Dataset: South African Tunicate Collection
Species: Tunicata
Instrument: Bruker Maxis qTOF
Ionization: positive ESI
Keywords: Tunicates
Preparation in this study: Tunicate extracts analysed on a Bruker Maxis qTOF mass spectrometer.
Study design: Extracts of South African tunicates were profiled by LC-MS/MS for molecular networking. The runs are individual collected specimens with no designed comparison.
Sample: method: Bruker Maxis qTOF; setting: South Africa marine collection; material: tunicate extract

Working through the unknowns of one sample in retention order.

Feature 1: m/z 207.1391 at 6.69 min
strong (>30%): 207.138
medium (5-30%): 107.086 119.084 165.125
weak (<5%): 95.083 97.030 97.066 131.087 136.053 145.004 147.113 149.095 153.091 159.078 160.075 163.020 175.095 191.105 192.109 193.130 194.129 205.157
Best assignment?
The ion is C13H19O2+. This scan alone may not settle the call.

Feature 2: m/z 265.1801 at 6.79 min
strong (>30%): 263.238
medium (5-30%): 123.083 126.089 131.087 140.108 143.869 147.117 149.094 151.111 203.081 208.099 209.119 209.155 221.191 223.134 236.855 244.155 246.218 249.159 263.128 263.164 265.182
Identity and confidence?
Tentative composition C16H25O3+. This scan alone may not settle the call. Some main peaks are unassigned, so the spectrum may be mixed.

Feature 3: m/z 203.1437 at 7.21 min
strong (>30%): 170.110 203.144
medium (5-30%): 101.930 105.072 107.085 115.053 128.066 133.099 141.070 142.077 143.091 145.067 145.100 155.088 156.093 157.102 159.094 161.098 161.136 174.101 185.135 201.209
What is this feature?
Tentative composition C14H19O+.
